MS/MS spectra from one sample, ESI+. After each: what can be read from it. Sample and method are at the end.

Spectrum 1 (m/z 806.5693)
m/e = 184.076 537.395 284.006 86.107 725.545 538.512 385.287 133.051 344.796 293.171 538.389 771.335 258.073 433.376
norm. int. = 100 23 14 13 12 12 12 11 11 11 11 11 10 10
ion = [C12H10NO+] [C35H53O4+] - - [C42H78O7P+ (loss of C4H3NO)] - - - - - - - [C7H17NO7P+] -
Which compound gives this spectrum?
Likely the lipid PC 38:6 (C46H80NO8P, [M+H]+). (p = 0.74). RT 8.6 min.

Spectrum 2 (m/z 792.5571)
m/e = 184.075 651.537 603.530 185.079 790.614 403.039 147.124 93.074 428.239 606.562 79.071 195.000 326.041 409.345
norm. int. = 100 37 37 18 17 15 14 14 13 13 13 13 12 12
ion = [C12H10NO+] [C43H71O4+] - - - - - - - - - - [C13H13NO7P+] -
Which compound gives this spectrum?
Best ion formula, uncertain: C45H79NO8P+. A better scan would help confirm this. (p = 0.69). RT 8.9 min.

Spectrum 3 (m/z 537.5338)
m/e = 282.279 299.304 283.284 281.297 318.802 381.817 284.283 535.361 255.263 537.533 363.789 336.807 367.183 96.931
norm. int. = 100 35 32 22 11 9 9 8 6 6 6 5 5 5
ion = [C18H36NO+] [C18H39N2O+] - [C18H37N2+] - - - - - [precursor] - - - -
Annotation?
Likely formula C34H68N2O2 ([M+H]+, ion C34H69N2O2+). (p = 0.80). RT 10.8 min.
Chance of each structure for C34H68N2O2 [M+H]+: N-[2-(hexadecanoylamino)ethyl]hexadecanamide, CCCCCCCCCCCCCCCC(=O)NCCNC(=O)CCCCCCCCCCCCCCC (0.29) | 2-hexyl-N-[2-(2-hexyldecanoylamino)ethyl]decanamide, CCCCCCCCC(CCCCCC)C(=O)NCCNC(=O)C(CCCCCC)CCCCCCCC (0.06) | something else (0.65)

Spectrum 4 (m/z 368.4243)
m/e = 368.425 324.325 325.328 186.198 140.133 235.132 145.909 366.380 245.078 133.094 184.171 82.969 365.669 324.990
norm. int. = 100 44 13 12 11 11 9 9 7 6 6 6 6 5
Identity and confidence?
Best ion formula, uncertain: C25H54N+. A better scan would help confirm this. RT 11.1 min.

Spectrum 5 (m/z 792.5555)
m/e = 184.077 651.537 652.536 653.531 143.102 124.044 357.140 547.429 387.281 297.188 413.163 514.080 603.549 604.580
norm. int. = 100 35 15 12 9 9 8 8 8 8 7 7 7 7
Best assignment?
Best ion formula, uncertain: C45H79NO8P+. RT 9.2 min.

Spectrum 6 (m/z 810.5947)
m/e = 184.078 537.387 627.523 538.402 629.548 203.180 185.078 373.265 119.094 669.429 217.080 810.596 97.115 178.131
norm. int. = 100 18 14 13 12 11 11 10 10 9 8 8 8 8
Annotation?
The ion is C46H85NO8P+. A better scan would help confirm this. RT 8.6 min.

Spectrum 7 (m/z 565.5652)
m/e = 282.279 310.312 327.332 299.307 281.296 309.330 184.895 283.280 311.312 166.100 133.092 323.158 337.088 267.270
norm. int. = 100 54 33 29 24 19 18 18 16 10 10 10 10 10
ion = [C18H36NO+] [C20H40NO+] - [C18H39N2O+] [C18H37N2+] - - - - - - - - -
Annotation?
Best ion formula, uncertain: C36H73N2O2+. (p = 0.57). RT 10.9 min.
Chance of each structure for C36H72N2O2 [M+H]+: N-[2-(hexadecanoylamino)ethyl]octadecanamide, CCCCCCCCCCCCCCCCCC(=O)NCCNC(=O)CCCCCCCCCCCCCCC (0.29) | N-[4-(hexadecanoylamino)butyl]hexadecanamide, CCCCCCCCCCCCCCCC(=O)NCCCCNC(=O)CCCCCCCCCCCCCCC (0.06) | something else (0.65)

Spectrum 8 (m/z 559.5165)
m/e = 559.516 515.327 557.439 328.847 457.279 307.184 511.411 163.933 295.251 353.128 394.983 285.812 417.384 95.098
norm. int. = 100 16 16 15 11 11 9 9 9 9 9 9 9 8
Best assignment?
Best ion formula, uncertain: C34H68N2NaO2+. This ion alone may not settle the call. RT 10.7 min.

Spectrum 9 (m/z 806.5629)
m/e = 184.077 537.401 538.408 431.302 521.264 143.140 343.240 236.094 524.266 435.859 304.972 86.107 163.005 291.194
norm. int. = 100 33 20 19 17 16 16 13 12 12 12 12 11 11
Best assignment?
Best ion formula, uncertain: C46H81NO8P+. A better scan would help confirm this. RT 8.4 min.

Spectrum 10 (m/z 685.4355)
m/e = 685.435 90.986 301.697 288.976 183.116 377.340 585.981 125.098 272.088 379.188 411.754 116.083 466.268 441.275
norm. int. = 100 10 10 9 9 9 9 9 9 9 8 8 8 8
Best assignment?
The ion is C42H63NaO4P+. This ion alone may not settle the call. RT 9.7 min.

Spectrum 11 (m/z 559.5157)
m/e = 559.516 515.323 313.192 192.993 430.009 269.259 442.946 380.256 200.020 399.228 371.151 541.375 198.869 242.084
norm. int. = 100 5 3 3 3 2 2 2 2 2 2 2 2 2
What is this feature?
Best ion formula, uncertain: C34H68N2NaO2+. This ion alone may not settle the call. RT 10.8 min.

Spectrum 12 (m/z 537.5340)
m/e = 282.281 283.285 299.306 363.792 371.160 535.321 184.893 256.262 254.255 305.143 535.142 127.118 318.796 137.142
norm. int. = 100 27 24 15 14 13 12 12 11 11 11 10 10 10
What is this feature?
Best ion formula, uncertain: C34H69N2O2+. RT 10.7 min.

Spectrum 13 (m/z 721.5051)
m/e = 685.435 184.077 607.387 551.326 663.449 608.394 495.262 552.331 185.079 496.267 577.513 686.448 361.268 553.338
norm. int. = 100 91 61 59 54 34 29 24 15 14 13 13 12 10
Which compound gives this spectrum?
Best ion formula, uncertain: C44H70N2O4P+. This ion alone may not settle the call. RT 10.0 min.

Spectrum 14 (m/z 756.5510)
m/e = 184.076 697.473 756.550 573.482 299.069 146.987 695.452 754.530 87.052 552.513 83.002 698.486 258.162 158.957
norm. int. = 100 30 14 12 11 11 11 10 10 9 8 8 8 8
ion = [C12H10NO+] - [precursor] - - - - - - [C38H66NO+] - - - -
Identity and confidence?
Likely the lipid PC 34:3 (C42H78NO8P, [M+H]+). (p = 0.74). RT 10.7 min.

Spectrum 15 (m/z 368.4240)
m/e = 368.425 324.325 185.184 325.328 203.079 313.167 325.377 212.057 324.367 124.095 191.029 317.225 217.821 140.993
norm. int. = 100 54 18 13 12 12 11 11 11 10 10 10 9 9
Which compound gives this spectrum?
Best ion formula, uncertain: C25H54N+. A better scan would help confirm this. Some main peaks are unassigned, so the spectrum may be mixed. RT 12.1 min.

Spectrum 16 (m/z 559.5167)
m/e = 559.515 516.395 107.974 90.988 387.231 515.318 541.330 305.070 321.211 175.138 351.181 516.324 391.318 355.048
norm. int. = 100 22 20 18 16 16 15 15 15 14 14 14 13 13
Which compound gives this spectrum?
Best ion formula, uncertain: C34H68N2NaO2+. This ion alone may not settle the call. RT 10.7 min.

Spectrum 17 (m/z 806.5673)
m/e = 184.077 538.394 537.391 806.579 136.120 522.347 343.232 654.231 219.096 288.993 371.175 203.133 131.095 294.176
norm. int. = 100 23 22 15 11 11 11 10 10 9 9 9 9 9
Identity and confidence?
Best ion formula, uncertain: C46H81NO8P+. RT 8.6 min.

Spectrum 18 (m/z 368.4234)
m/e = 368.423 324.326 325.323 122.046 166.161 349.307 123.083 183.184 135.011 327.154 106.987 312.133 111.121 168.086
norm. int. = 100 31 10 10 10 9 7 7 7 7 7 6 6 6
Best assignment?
Best ion formula, uncertain: C25H54N+. A better scan would help confirm this. RT 11.6 min.

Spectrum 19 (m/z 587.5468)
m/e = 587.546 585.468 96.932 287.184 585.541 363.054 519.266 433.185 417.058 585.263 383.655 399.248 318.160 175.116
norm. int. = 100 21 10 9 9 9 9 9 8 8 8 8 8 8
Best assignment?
Best ion formula, uncertain: C36H72N2NaO2+. This ion alone may not settle the call. RT 10.8 min.

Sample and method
Instrument: maXis
Study design: Metabolomes of organs from germ-free and specific pathogen free female mice were profiled to see how the microbiota shapes the chemistry of many body sites. Tissues were extracted with ethanol-water or methanol-water, with blanks and pooled mixes included.
Run details: method: extraction ethanol-water (9:1); C18 positive ESI; run type: pooled QC
Title: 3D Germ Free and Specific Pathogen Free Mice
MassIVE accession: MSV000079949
